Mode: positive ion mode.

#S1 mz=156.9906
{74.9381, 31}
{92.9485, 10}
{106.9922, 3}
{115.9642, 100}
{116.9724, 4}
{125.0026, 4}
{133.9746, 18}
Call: Likely inorganic or metal-containing ion. Estimated probability 0.80. Retention 402 s.

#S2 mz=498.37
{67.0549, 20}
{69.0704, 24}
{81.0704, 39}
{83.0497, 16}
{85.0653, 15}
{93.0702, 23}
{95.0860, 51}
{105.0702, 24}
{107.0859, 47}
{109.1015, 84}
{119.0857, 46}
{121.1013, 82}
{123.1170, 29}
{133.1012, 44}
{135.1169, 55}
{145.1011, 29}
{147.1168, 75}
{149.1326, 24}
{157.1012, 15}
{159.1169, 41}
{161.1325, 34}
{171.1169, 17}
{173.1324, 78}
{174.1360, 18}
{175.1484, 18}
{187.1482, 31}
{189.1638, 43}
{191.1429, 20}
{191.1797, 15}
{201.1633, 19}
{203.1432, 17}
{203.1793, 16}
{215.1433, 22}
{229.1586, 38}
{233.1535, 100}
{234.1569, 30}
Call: By mass alone: 173.1324 C13H17+, 171.1169 C13H15+, 161.1325 C12H17+, 159.1169 C12H15+, 157.1012 C12H13+, 149.1326 C11H17+, 147.1168 C11H15+, 145.1011 C11H13+, 135.1169 C10H15+, 133.1012 C10H13+, 123.1170 C9H15+, 119.0857 C9H11+, 109.1015 C8H13+, 107.0859 C8H11+, 105.0702 C8H9+, 95.0860 C7H11+, 93.0702 C7H9+, 85.0653 C5H9O+, 83.0497 C5H7O+, 81.0704 C6H9+, 69.0704 C5H9+, 67.0549 C5H7+. Formula: undetermined. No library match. Retention 400 s.

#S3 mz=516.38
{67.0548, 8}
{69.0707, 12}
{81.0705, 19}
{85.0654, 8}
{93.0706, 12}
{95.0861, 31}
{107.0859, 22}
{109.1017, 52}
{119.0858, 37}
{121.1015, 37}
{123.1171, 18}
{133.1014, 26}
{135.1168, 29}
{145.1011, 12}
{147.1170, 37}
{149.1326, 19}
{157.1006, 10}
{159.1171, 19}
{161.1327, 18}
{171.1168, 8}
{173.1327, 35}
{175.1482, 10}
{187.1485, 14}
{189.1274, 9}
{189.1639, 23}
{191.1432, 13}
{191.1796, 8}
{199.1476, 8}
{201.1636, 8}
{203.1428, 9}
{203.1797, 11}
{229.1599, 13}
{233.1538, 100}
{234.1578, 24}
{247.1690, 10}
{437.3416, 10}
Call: By mass alone: 173.1327 C13H17+, 171.1168 C13H15+, 161.1327 C12H17+, 159.1171 C12H15+, 149.1326 C11H17+, 147.1170 C11H15+, 145.1011 C11H13+, 135.1168 C10H15+, 133.1014 C10H13+, 123.1171 C9H15+, 119.0858 C9H11+, 109.1017 C8H13+, 107.0859 C8H11+, 95.0861 C7H11+, 93.0706 C7H9+, 85.0654 C5H9O+, 81.0705 C6H9+, 67.0548 C5H7+. Formula: undetermined. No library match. Retention 405 s.

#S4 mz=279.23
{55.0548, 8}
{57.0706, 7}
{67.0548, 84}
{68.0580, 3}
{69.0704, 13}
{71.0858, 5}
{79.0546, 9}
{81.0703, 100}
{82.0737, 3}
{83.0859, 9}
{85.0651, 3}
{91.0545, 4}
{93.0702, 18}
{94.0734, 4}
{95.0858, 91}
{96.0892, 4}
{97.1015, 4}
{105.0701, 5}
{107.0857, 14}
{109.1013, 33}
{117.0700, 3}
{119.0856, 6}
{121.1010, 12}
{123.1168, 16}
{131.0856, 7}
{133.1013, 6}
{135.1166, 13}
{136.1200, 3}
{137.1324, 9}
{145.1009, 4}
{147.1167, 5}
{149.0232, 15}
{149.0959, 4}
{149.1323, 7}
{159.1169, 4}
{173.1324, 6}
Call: By mass alone: 149.1323 C11H17+, 137.1324 C10H17+, 135.1166 C10H15+, 133.1013 C10H13+, 123.1168 C9H15+, 119.0856 C9H11+, 109.1013 C8H13+, 83.0859 C6H11+, 79.0546 C6H7+, 71.0858 C5H11+, 69.0704 C5H9+, 67.0548 C5H7+, 57.0706 C4H9+, 55.0548 C4H7+. Formula: undetermined. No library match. Retention 401 s.

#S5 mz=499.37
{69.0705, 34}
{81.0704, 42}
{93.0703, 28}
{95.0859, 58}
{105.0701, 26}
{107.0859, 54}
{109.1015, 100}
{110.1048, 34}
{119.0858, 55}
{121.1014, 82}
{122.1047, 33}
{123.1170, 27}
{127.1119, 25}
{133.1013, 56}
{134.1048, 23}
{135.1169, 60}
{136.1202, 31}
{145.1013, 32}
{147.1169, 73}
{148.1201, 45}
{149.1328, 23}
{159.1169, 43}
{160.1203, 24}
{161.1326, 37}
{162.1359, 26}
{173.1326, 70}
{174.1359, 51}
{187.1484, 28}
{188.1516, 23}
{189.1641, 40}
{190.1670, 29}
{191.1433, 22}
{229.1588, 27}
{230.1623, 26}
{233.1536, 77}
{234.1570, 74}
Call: By mass alone: 173.1326 C13H17+, 161.1326 C12H17+, 159.1169 C12H15+, 149.1328 C11H17+, 147.1169 C11H15+, 145.1013 C11H13+, 135.1169 C10H15+, 133.1013 C10H13+, 127.1119 C8H15O+, 123.1170 C9H15+, 119.0858 C9H11+, 109.1015 C8H13+, 107.0859 C8H11+, 105.0701 C8H9+, 95.0859 C7H11+, 93.0703 C7H9+, 81.0704 C6H9+, 69.0705 C5H9+. Formula: undetermined. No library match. Retention 404 s.

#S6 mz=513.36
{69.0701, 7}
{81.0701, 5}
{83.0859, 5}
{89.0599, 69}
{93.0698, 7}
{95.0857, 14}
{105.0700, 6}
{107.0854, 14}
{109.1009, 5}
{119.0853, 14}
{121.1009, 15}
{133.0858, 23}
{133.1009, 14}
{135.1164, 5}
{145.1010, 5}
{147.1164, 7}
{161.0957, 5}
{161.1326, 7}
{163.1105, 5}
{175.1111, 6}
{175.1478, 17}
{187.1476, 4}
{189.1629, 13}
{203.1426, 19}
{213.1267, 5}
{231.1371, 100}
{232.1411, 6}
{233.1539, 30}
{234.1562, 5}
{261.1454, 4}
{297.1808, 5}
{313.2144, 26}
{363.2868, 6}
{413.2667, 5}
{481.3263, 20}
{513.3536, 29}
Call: By mass alone: 161.1326 C12H17+, 147.1164 C11H15+, 145.1010 C11H13+, 135.1164 C10H15+, 133.1009 C10H13+, 119.0853 C9H11+, 109.1009 C8H13+, 107.0854 C8H11+, 105.0700 C8H9+, 95.0857 C7H11+, 93.0698 C7H9+, 89.0599 C4H9O2+, 81.0701 C6H9+, 69.0701 C5H9+. Often a marker: 89.0599 (polyethylene glycol unit); isomers are possible. Formula: undetermined. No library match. Retention 402 s.

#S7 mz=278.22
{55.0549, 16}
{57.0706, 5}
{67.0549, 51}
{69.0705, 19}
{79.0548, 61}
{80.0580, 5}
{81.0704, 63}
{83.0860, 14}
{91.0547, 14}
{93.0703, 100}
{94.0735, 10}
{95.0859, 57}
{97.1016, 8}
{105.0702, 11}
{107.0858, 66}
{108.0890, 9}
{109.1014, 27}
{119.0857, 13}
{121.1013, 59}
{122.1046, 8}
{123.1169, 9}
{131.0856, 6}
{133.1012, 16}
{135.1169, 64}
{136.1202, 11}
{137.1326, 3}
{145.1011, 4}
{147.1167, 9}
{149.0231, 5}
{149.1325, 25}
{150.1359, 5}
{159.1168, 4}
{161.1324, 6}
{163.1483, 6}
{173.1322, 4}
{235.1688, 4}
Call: Best ion formula, uncertain: C18H29O2+. The selected precursor is its M+1 isotope peak. Estimated probability 0.87. Retention 400 s.

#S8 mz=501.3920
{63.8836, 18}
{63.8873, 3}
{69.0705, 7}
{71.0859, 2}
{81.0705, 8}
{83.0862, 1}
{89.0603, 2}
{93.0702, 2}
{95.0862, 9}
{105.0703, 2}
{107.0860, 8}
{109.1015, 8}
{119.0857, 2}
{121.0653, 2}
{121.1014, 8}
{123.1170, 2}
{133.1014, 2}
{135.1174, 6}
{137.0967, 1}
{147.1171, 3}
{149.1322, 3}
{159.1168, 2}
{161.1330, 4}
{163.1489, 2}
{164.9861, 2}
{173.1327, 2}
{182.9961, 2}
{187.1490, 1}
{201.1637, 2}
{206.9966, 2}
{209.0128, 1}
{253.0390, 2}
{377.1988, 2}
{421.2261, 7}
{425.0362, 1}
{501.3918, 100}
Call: By mass alone: 173.1327 C13H17+, 163.1489 C12H19+, 161.1330 C12H17+, 159.1168 C12H15+, 149.1322 C11H17+, 147.1171 C11H15+, 137.0967 C9H13O+, 135.1174 C10H15+, 133.1014 C10H13+, 123.1170 C9H15+, 121.0653 C8H9O+, 119.0857 C9H11+, 109.1015 C8H13+, 107.0860 C8H11+, 105.0703 C8H9+, 95.0862 C7H11+, 93.0702 C7H9+, 89.0603 C4H9O2+, 83.0862 C6H11+, 81.0705 C6H9+, 71.0859 C5H11+, 69.0705 C5H9+. Formula: undetermined. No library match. Retention 399 s.

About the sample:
Species: Euphorbiaceae
Mass spectrometer: Q-Exactive Plus
Study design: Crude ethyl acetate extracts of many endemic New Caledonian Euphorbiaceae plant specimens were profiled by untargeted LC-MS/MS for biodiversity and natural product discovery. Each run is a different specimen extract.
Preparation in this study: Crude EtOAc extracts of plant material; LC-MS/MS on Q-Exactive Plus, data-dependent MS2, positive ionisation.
Method: Q-Exactive Plus, ddMS2, positive mode
Extract: ethyl acetate
Setting: New Caledonia
Material: plant crude extract
Study: New Caledonian Euphorbiaceae part2
